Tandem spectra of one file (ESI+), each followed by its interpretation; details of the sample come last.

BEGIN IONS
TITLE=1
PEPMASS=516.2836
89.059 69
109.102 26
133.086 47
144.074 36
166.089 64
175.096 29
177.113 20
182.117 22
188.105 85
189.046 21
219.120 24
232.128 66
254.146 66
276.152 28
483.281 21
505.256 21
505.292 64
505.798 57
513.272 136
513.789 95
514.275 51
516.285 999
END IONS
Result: Best ion formula, uncertain: C22H46NO10S+. A better scan would help confirm this. Retention time: 196 s.

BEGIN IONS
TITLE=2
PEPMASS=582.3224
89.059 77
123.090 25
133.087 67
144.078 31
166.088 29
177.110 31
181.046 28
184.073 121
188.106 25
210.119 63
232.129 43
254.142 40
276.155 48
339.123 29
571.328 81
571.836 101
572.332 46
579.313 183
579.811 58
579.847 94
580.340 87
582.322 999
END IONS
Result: Fragments with one fitting formula: 89.059 C4H9O2+. No confident formula. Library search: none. Retention time: 203 s.

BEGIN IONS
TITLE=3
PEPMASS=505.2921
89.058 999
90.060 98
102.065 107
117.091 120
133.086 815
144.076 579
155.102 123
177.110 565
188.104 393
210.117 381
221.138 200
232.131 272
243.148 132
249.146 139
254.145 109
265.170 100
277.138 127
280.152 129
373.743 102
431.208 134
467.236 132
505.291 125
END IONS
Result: Fragments with one fitting formula: 144.076 C5H10N3O2+, 133.086 C6H13O3+. No confident formula. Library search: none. Retention time: 197 s.

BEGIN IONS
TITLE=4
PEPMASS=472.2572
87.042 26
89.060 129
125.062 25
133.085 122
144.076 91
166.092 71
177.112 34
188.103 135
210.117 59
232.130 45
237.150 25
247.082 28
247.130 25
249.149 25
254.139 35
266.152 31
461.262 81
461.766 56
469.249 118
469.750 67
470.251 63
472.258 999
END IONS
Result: Fragments with one fitting formula: 144.076 C5H10N3O2+, 89.060 C4H9O2+. No confident formula. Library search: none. Retention time: 192 s.

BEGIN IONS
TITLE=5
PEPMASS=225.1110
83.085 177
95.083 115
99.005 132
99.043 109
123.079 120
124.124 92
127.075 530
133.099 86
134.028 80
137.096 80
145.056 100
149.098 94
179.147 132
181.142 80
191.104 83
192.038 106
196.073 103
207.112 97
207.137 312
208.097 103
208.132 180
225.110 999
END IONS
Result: Best ion formula, uncertain: C12H17O4+. A better scan would help confirm this. Retention time: 201 s.

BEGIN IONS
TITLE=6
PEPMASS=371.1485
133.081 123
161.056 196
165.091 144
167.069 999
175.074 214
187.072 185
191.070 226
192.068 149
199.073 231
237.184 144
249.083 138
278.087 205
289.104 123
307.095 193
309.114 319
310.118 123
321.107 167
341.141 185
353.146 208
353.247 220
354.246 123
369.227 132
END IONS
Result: Best ion formula, uncertain: C21H23O6+. Retention time: 193 s.

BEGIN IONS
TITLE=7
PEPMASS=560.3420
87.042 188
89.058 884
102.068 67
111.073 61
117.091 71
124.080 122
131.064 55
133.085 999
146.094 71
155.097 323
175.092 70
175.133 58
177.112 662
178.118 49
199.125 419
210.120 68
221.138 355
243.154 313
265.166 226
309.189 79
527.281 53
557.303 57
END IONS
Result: Best ion formula, uncertain: C28H50NO10+. A better scan would help confirm this. Retention time: 203 s.

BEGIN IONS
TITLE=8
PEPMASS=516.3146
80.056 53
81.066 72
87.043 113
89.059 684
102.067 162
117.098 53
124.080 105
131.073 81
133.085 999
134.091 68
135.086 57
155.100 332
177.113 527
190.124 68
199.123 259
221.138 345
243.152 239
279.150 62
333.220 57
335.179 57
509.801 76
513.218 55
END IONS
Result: Best ion formula, uncertain: C26H46NO9+. A better scan would help confirm this. Retention time: 200 s.

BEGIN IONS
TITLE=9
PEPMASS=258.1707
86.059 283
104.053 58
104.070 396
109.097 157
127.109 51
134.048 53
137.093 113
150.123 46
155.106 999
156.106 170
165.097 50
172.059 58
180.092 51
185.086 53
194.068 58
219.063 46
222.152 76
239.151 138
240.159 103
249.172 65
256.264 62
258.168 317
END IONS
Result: Best ion formula, uncertain: C13H24NO4+. Retention time: 198 s.
Annotated peaks: 104.070 C4H10NO2+ | 155.106 C9H15O2+ | 239.151 C13H21NO3+• | 240.159 C13H22NO3+ (loss of H2O) | 258.168 precursor

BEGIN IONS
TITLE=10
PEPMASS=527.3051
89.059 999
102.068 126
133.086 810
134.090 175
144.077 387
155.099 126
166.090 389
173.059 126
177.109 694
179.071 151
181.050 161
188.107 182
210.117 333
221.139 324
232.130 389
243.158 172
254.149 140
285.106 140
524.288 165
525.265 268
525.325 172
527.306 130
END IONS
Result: Best ion formula, uncertain: C24H47O12+. A better scan would help confirm this. Retention time: 200 s.

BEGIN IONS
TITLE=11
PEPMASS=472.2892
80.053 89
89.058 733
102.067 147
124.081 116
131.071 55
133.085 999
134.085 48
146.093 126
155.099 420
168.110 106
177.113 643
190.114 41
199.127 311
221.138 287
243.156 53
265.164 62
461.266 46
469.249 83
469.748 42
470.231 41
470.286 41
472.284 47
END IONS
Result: Best ion formula, uncertain: C24H42NO8+. A better scan would help confirm this. Retention time: 194 s.
Annotated peaks: 131.071 C6H11O3+ | 133.085 C6H13O3+ | 177.113 C8H17O4+ | 221.138 C10H21O5+ | 265.164 C12H25O6+ | 472.284 precursor

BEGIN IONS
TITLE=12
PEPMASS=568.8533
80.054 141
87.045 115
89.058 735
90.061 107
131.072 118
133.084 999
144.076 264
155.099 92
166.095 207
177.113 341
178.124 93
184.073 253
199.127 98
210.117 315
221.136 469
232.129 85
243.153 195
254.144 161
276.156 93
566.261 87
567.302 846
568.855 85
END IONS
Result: Fragments with one fitting formula: 144.076 C5H10N3O2+. No confident formula. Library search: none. Retention time: 203 s.

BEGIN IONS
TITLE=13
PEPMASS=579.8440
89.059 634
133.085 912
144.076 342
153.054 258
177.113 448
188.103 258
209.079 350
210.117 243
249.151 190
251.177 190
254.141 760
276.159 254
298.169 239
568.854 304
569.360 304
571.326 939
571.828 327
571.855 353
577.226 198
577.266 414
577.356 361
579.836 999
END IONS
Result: Fragments with one fitting formula: 144.076 C5H10N3O2+, 89.059 C4H9O2+. No confident formula. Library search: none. Retention time: 204 s.

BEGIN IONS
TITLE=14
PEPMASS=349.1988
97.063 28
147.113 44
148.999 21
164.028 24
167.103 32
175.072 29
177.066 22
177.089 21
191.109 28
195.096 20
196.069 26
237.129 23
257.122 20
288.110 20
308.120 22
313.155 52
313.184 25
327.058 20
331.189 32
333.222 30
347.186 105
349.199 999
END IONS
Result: Best ion formula, uncertain: C18H30NaO5+. The call may need more than this one scan. Retention time: 205 s.

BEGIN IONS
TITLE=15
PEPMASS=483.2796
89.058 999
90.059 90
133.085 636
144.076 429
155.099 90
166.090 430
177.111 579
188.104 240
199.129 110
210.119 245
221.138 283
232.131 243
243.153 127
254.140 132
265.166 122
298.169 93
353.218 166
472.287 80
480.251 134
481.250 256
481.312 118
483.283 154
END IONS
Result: Fragments with one fitting formula: 144.076 C5H10N3O2+. No confident formula. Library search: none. Retention time: 195 s.

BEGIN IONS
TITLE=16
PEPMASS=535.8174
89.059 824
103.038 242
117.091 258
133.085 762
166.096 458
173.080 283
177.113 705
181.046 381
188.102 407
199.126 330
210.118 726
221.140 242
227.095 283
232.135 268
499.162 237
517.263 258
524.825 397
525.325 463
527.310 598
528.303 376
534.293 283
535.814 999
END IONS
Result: Fragments with one fitting formula: 117.091 C6H13O2+, 103.038 C4H7O3+, 89.059 C4H9O2+. No confident formula. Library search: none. Retention time: 200 s.

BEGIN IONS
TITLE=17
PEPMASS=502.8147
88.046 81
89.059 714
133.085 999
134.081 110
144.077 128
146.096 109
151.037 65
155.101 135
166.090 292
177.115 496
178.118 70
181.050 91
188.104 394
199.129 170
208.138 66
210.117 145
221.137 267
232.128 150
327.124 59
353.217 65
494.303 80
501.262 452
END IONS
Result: Fragments with one fitting formula: 146.096 C10H12N+, 134.081 C5H12NO3+, 89.059 C4H9O2+. No confident formula. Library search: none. Retention time: 196 s.

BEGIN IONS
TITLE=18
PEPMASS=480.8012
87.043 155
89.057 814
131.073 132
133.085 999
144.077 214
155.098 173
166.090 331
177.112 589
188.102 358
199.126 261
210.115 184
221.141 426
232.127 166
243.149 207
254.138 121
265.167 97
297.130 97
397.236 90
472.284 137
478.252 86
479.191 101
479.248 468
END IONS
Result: Fragments with one fitting formula: 87.043 C4H7O2+. No confident formula. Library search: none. Retention time: 194 s.

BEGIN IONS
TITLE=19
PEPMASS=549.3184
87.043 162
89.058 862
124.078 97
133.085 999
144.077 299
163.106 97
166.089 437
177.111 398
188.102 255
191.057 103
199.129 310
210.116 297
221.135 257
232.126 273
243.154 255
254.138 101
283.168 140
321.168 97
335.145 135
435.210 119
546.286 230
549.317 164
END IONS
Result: Fragments with one fitting formula: 87.043 C4H7O2+. No confident formula. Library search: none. Retention time: 202 s.

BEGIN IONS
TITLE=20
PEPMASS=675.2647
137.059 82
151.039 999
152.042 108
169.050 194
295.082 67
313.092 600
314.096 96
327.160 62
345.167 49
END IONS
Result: Tentatively COc1cc(CC(CO)C(CO)Cc2ccc(OC3OC(COC(=O)c4ccc(O)c(OC)c4)C(O)C(O)C3O)c(OC)c2)ccc1O or a related isomer (C34H42O14, [M+H]+). Likely class: Lignan glycosides. Retention time: 201 s.
Possible structures for C34H42O14 [M+H]+ (probability): COc1cc(CC(CO)C(CO)Cc2ccc(OC3OC(COC(=O)c4ccc(O)c(OC)c4)C(O)C(O)C3O)c(OC)c2)ccc1O (0.41) | other (0.59)
Annotated peaks: 137.059 C8H9O2+ | 151.039 C8H7O3+ | 169.050 C8H9O4+ | 313.092 C14H17O8+ | 327.160 C20H23O4+

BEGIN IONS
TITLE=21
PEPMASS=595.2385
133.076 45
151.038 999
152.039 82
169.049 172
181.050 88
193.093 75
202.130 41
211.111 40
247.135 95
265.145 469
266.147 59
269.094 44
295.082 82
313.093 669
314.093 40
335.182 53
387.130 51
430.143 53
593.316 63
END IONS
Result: Ion C29H39O13+, likely [M+H]+ of C29H38O13; structure open. Retention time: 193 s.
Possible structures for C29H38O13 [M+H]+ (probability): COc1cc(C(=O)OCC2OC(OC3CC4(C)COC(C)(C3)C4(O)C=CC(C)=CC(=O)O)C(O)C(O)C2O)ccc1O (0.32) | other (0.68)
Annotated peaks: 151.038 C8H7O3+ | 169.049 C8H9O4+ | 181.050 C9H9O4+ | 211.111 C15H15O+ | 295.082 C14H15O7+

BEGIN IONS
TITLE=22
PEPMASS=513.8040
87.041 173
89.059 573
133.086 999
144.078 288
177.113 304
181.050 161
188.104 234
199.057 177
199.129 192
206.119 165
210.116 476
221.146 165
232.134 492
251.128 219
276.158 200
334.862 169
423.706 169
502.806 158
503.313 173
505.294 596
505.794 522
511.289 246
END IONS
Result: Fragments with one fitting formula: 133.086 C6H13O3+, 89.059 C4H9O2+. No confident formula. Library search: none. Retention time: 197 s.
